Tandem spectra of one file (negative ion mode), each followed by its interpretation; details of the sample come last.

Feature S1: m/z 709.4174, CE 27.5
++++ (over 50%) at m/z 197.1184 [C11H17O3-]	293.2125 [C18H29O3-].
++ (5 to 20%) at m/z 169.1236 [C10H17O2-]	253.0930 [C9H17O8-]	433.2085 [C20H33O10-].
+ (up to 5%) at m/z 59.0139 [C2H3O2-]	61.9883	71.0139	89.0247	101.0245	195.1393 [C12H19O2-]	198.1218	223.1339	235.0823	275.2019 [C18H27O2-]	294.2157.
Which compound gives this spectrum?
Ion formula probably C38H61O12-.

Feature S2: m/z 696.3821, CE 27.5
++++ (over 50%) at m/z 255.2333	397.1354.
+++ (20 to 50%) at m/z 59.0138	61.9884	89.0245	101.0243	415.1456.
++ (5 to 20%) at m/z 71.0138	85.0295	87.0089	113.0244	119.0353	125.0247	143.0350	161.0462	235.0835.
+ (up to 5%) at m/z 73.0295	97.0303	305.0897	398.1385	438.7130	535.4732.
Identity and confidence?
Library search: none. No formula scored well. Fragments with one fitting formula: 125.0247 C6H5O3-, 119.0353 C4H7O4-, 113.0244 C5H5O3-, 101.0243 C4H5O3-, 89.0245 C3H5O3-, 87.0089 C3H3O3-, 85.0295 C4H5O2-, 71.0138 C3H3O2-, 59.0138 C2H3O2-.

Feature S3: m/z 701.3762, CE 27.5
++++ (over 50%) at m/z 59.0138 [C2H3O2-]	71.0138 [C3H3O2-]	89.0245 [C3H5O3-]	179.0563 [C6H11O6-]	641.3547 [C33H53O12- (loss of C2H4O2)].
+++ (20 to 50%) at m/z 101.0245 [C4H5O3-]	113.0246 [C5H5O3-]	119.0351 [C4H7O4-].
++ (5 to 20%) at m/z 83.0502 [C5H7O-]	85.0296 [C4H5O2-]	131.0353 [C5H7O4-]	143.0351 [C6H7O4-]	159.1027 [C8H15O3-]	161.0455 [C6H9O5-]	479.3022 [C27H43O7-].
+ (up to 5%) at m/z 73.0295	87.0088	95.0142	149.0456	319.1903	461.2913	642.3578.
Identity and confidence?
[M+CH3COO]- of C33H54O12; probably CC(C)(CCC(O)C(C)(O)C1CCC2(O)C3=CC(=O)C4CC(O)C(O)CC4(C)C3CCC12C)OC1OC(CO)C(O)C(O)C1O or a near isomer. Likely class: Steroids and steroid derivatives.

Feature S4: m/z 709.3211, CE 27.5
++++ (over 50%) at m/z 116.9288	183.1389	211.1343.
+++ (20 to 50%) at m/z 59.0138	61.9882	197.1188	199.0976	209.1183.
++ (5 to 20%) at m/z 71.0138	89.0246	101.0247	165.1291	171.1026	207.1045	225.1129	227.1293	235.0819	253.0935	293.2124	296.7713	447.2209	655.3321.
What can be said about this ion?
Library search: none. No formula scored well. Fragments with one fitting formula: 171.1026 C9H15O3-, 165.1291 C11H17O-, 101.0247 C4H5O3-, 89.0246 C3H5O3-, 71.0138 C3H3O2-, 59.0138 C2H3O2-.

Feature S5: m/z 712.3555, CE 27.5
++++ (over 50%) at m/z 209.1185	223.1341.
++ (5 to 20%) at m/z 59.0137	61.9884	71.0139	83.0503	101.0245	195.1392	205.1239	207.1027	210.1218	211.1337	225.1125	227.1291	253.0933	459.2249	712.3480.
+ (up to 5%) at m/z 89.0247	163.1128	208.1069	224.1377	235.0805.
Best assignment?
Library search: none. No formula scored well. Fragments with one fitting formula: 101.0245 C4H5O3-, 83.0503 C5H7O-, 71.0139 C3H3O2-, 59.0137 C2H3O2-.

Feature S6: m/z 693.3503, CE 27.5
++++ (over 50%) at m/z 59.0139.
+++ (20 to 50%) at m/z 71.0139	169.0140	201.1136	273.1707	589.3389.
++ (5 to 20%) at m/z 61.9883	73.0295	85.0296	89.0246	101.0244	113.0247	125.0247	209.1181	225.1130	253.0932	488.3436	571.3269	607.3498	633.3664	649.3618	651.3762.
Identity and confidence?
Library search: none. Candidate ion formulas, none certain: C36H53O13- (score 0.64, explains 92%); C37H49N4O9- (score 0.11, explains 97%). Assuming C36H53O13-: peaks explained: 649.3618 C35H53O11-, 607.3498 C33H51O10-, 589.3389 C33H49O9-, 571.3269 C33H47O8-, 273.1707 C14H25O5-, 253.0932 C9H17O8-, 225.1130 C12H17O4-, 209.1181 C12H17O3-, 201.1136 C10H17O4-, 169.0140 C7H5O5-, 125.0247 C6H5O3-, 113.0247 C5H5O3-, 101.0244 C4H5O3-, 89.0246 C3H5O3-, 85.0296 C4H5O2-, 73.0295 C3H5O2-, 71.0139 C3H3O2-, 59.0139 C2H3O2-. Precursor loses C3H2O3 to 607.3498.

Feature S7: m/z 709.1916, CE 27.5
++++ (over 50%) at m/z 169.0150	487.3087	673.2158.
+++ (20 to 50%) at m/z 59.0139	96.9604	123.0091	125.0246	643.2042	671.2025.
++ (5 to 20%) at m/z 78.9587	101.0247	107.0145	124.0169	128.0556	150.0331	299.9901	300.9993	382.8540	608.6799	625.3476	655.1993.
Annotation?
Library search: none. No formula scored well. Precursor loses HCl to 673.2158. Fragments with one fitting formula: 125.0246 C6H5O3-, 101.0247 C4H5O3-, 59.0139 C2H3O2-.

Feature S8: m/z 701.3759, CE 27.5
++++ (over 50%) at m/z 96.9602	263.1653 [C16H23O3-]	641.3547 [C33H53O12- (loss of C2H4O2)].
+++ (20 to 50%) at m/z 59.0139 [C2H3O2-]	71.0139 [C3H3O2-].
++ (5 to 20%) at m/z 85.0295 [C4H5O2-]	89.0245 [C3H5O3-]	101.0244 [C4H5O3-]	113.0246 [C5H5O3-]	119.0347 [C4H7O4-]	227.1443 [C16H19O-]	642.3580.
+ (up to 5%) at m/z 73.0295 [C3H5O2-]	87.0453 [C4H7O2-]	113.0609	125.0245	161.0457	169.0144	261.1505	275.1646	277.1279	363.2175.
Which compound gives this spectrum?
Ion formula probably C35H57O14-.

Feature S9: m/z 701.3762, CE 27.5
++++ (over 50%) at m/z 59.0139 [C2H3O2-]	89.0245 [C3H5O3-].
+++ (20 to 50%) at m/z 71.0139 [C3H3O2-]	101.0246 [C4H5O3-]	119.0352 [C4H7O4-]	179.0563 [C6H11O6-]	641.3547 [C33H53O12- (loss of C2H4O2)].
++ (5 to 20%) at m/z 83.0503 [C5H7O-]	85.0296 [C4H5O2-]	113.0247 [C5H5O3-]	143.0351 [C6H7O4-]	159.1029 [C8H15O3-]	161.0455 [C6H9O5-]	461.2912 [C27H41O6-].
+ (up to 5%) at m/z 57.0345	71.0503	87.0090	115.0769	131.0349	149.0460	175.0981	642.3608.
Which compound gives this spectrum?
[M+CH3COO]- of C33H54O12; probably CC(C)(CCC(O)C(C)(O)C1CCC2(O)C3=CC(=O)C4CC(O)C(O)CC4(C)C3CCC12C)OC1OC(CO)C(O)C(O)C1O or a near isomer. Likely class: Steroids and steroid derivatives.

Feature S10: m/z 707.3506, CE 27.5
++++ (over 50%) at m/z 291.1968 [C18H27O3-].
+++ (20 to 50%) at m/z 59.0138 [C2H3O2-]	61.9884	71.0138 [C3H3O2-]	89.0245 [C3H5O3-]	101.0245 [C4H5O3-].
++ (5 to 20%) at m/z 73.0294 [C3H5O2-]	85.0297 [C4H5O2-]	111.0818 [C7H11O-]	113.0245 [C5H5O3-]	119.0351 [C4H7O4-]	125.0246 [C6H5O3-]	161.0450 [C6H9O5-]	195.1391 [C12H19O2-]	207.1024 [C12H15O3-]	209.1187 [C12H17O3-]	235.0822 [C9H15O7-]	292.2008	397.1354 [C15H25O12-]	415.1461 [C15H27O13-].
+ (up to 5%) at m/z 97.0296 [C5H5O2-]	225.1139 [C12H17O4-].
Best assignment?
Ion formula probably C33H55O16-.

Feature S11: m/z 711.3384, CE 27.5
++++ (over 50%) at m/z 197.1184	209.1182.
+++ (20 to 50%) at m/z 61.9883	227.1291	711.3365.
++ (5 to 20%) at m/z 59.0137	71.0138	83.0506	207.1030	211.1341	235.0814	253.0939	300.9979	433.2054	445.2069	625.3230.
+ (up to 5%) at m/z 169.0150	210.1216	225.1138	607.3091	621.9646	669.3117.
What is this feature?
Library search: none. No formula scored well. Fragments with one fitting formula: 83.0506 C5H7O-, 71.0138 C3H3O2-, 59.0137 C2H3O2-.

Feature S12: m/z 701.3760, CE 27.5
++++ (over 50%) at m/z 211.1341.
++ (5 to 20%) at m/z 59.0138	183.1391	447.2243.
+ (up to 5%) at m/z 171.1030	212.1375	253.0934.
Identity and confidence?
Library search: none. Candidate ion formulas, none certain: C35H57O14- (score 0.86, explains 88%). Assuming C35H57O14-: fragments: 447.2243 C21H35O10-, 211.1341 C12H19O3-, 183.1391 C11H19O2-, 59.0138 C2H3O2-.

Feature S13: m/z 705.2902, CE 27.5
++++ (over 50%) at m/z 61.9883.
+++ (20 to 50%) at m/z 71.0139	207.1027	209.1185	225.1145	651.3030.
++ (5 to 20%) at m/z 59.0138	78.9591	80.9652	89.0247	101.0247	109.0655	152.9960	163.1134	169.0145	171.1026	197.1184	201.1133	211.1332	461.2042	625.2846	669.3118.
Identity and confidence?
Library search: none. No formula scored well. Fragments with one fitting formula: 163.1134 C11H15O-, 101.0247 C4H5O3-, 89.0247 C3H5O3-, 71.0139 C3H3O2-, 59.0138 C2H3O2-.

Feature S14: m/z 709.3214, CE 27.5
++++ (over 50%) at m/z 211.1342 [C12H19O3-].
+++ (20 to 50%) at m/z 207.1029 [C12H15O3-]	225.1134 [C12H17O4-].
++ (5 to 20%) at m/z 59.0138 [C2H3O2-]	71.0138 [C3H3O2-]	109.0660 [C7H9O-]	163.1131 [C11H15O-]	183.1391 [C11H19O2-]	209.1181 [C12H17O3-]	253.0928 [C9H17O8-]	461.2034 [C21H33O11-]	637.3218	655.3328 [C33H51O13- (loss of H3ClO)].
+ (up to 5%) at m/z 61.9882	89.0243 [C3H5O3-]	101.0244 [C4H5O3-]	113.0244	212.1377	235.0826 [C9H15O7-]	401.2338	419.2447	656.3413.
What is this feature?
A weak lead: MGDG 24:4;O4, C33H54O14, [M+Cl]-.

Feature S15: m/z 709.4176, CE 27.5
++++ (over 50%) at m/z 487.3434 [C30H47O5-].
+++ (20 to 50%) at m/z 59.0139 [C2H3O2-].
++ (5 to 20%) at m/z 209.1185 [C12H17O3-]	488.3467.
+ (up to 5%) at m/z 227.1290	649.3960 [C36H57O10- (loss of C2H4O2)].
Annotation?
[M+CH3COO]- of C36H58O10; a weak lead is Rosamultin, CC1CCC2(C(=O)OC3OC(CO)C(O)C(O)C3O)CCC3(C)C(=CCC4C5(C)CC(O)C(O)C(C)(C)C5CCC43C)C2C1(C)O or something close to it.
Ranked candidates for C36H58O10 [M+CH3COO]-: 19% Pedunculoside, CC1CCC2(C(=O)OC3OC(CO)C(O)C(O)C3O)CCC3(C)C(=CCC4C5(C)CCC(O)C(C)(CO)C5CCC43C)C2C1(C)O | 17% Arjunglucoside II, CC1(C)CCC2(C(=O)OC3OC(CO)C(O)C(O)C3O)CCC3(C)C(=CCC4C5(C)CC(O)C(O)C(C)(CO)C5CCC43C)C2C1 | 9% Rosamultin, CC1CCC2(C(=O)OC3OC(CO)C(O)C(O)C3O)CCC3(C)C(=CCC4C5(C)CC(O)C(O)C(C)(C)C5CCC43C)C2C1(C)O | 6% CC1(C)CCC2(C(=O)OC3OC(CO)C(O)C(O)C3O)CCC3(C)C(=CCC4C5(C)CC(O)C(O)C(C)(C)C5CCC43C)C2C1O | 3% CC1(C)CCC2(C(=O)OC3OC(CO)C(O)C(O)C3O)CCC3(C)C(=CCC4C5(C)CCC(O)C(C)(CO)C5CCC43C)C2C1O | 46% something else

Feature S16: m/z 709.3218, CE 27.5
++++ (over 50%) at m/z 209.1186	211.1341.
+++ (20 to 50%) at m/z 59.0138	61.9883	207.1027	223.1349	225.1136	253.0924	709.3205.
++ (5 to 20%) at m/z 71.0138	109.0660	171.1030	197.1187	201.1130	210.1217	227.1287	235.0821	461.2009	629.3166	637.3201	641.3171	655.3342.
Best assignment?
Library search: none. No formula scored well. Fragments with one fitting formula: 171.1030 C9H15O3-, 109.0660 C7H9O-, 71.0138 C3H3O2-, 59.0138 C2H3O2-.

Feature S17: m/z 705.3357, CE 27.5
++++ (over 50%) at m/z 197.1184 [C11H17O3-]	209.1185 [C12H17O3-]	687.3237 [C33H51O15- (loss of H2O)]	705.3343 [precursor].
+++ (20 to 50%) at m/z 201.1133 [C10H17O4-]	661.3098 [C31H49O15- (loss of C2H4O)].
++ (5 to 20%) at m/z 59.0138 [C2H3O2-]	69.0346 [C4H5O-]	71.0140 [C3H3O2-]	89.0246 [C3H5O3-]	101.0248 [C4H5O3-]	125.0249 [C6H5O3-]	125.0972 [C8H13O-]	150.0321	161.0973 [C11H13O-]	169.0146 [C7H5O5-]	171.1027 [C9H15O3-]	179.1078 [C11H15O2-]	227.1284 [C12H19O4-]	253.0929 [C9H17O8-]	493.1498	688.3246.
Annotation?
Ion formula probably C33H53O16-.

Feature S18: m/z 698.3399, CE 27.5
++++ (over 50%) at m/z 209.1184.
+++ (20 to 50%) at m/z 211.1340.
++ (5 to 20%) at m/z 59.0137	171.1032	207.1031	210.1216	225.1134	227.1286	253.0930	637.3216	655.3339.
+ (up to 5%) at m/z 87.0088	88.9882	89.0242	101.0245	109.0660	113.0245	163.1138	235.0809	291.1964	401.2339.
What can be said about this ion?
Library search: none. Candidate ion formulas, none certain: C34H52NO14- (score 0.79, explains 92%). Assuming C34H52NO14-: assigned ions: 655.3339 C33H51O13-, 637.3216 C33H49O12-, 253.0930 C9H17O8-, 227.1286 C12H19O4-, 225.1134 C12H17O4-, 211.1340 C12H19O3-, 209.1184 C12H17O3-, 207.1031 C12H15O3-, 171.1032 C9H15O3-, 163.1138 C11H15O-, 109.0660 C7H9O-, 88.9882 C2HO4-, 87.0088 C3H3O3-, 59.0137 C2H3O2-.

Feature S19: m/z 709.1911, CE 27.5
++++ (over 50%) at m/z 493.1511 [C27H25O9-]	673.2138 [C33H37O15- (loss of HCl)].
+++ (20 to 50%) at m/z 123.0091	125.0245 [C6H5O3-]	478.1279 [C26H22O9-•].
++ (5 to 20%) at m/z 59.0139 [C2H3O2-]	95.0140 [C5H3O2-]	96.9602	124.0170 [C6H4O3-•]	139.0037	151.0043	166.9987	169.0148 [C7H5O5-]	327.1239 [C19H19O5-]	487.3432	494.1521	674.2180.
+ (up to 5%) at m/z 107.0140	141.0199 [C6H5O4-]	168.0065	326.1169	463.1018 [C19H24ClO11-].
Annotation?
Ion formula probably C33H38ClO15-.

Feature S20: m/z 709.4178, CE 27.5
++++ (over 50%) at m/z 487.3434 [C30H47O5-].
+++ (20 to 50%) at m/z 59.0138 [C2H3O2-].
++ (5 to 20%) at m/z 469.3323 [C30H45O4-]	488.3471.
+ (up to 5%) at m/z 61.9884.
Annotation?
[M+CH3COO]- of C36H58O10; a weak lead is Rosamultin, CC1CCC2(C(=O)OC3OC(CO)C(O)C(O)C3O)CCC3(C)C(=CCC4C5(C)CC(O)C(O)C(C)(C)C5CCC43C)C2C1(C)O or something close to it. Likely class: Prenol lipids.
Ranked candidates for C36H58O10 [M+CH3COO]-: 19% Pedunculoside, CC1CCC2(C(=O)OC3OC(CO)C(O)C(O)C3O)CCC3(C)C(=CCC4C5(C)CCC(O)C(C)(CO)C5CCC43C)C2C1(C)O | 17% Arjunglucoside II, CC1(C)CCC2(C(=O)OC3OC(CO)C(O)C(O)C3O)CCC3(C)C(=CCC4C5(C)CC(O)C(O)C(C)(CO)C5CCC43C)C2C1 | 9% Rosamultin, CC1CCC2(C(=O)OC3OC(CO)C(O)C(O)C3O)CCC3(C)C(=CCC4C5(C)CC(O)C(O)C(C)(C)C5CCC43C)C2C1(C)O | 6% CC1(C)CCC2(C(=O)OC3OC(CO)C(O)C(O)C3O)CCC3(C)C(=CCC4C5(C)CC(O)C(O)C(C)(C)C5CCC43C)C2C1O | 3% CC1(C)CCC2(C(=O)OC3OC(CO)C(O)C(O)C3O)CCC3(C)C(=CCC4C5(C)CCC(O)C(C)(CO)C5CCC43C)C2C1O | 46% something else

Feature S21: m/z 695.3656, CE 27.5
++++ (over 50%) at m/z 59.0138 [C2H3O2-]	591.3539 [C33H51O9-].
+++ (20 to 50%) at m/z 71.0139 [C3H3O2-]	113.0247 [C5H5O3-].
++ (5 to 20%) at m/z 73.0296 [C3H5O2-]	85.0297 [C4H5O2-]	89.0246 [C3H5O3-]	95.0140 [C5H3O2-]	101.0244 [C4H5O3-]	125.0248 [C6H5O3-]	161.0456 [C6H9O5-]	169.0139 [C7H5O5-]	247.1705 [C16H23O2-]	285.1860 [C19H25O2-]	573.3416	592.3589	609.3661 [C33H53O10- (loss of C3H2O3)]	651.3762 [C35H55O11- (loss of CO2)].
+ (up to 5%) at m/z 83.0140 [C4H3O2-]	119.0351 [C4H7O4-]	209.1187 [C12H17O3-]	652.3802.
Which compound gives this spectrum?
Ion C36H55O13-, likely [M-H]- of C36H56O13; structure open.

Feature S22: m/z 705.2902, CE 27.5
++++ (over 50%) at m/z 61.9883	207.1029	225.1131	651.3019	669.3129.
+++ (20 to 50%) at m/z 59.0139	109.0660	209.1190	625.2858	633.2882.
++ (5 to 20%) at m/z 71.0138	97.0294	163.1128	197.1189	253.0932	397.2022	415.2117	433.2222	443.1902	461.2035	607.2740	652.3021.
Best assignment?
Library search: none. No formula scored well. Precursor loses HCl to 669.3129. Fragments with one fitting formula: 163.1128 C11H15O-, 109.0660 C7H9O-, 97.0294 C5H5O2-, 71.0138 C3H3O2-, 59.0139 C2H3O2-.

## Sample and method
Organism listed for the study: Stachyurus yunnanensis
Mass spectrometer: Q Exactive
Title: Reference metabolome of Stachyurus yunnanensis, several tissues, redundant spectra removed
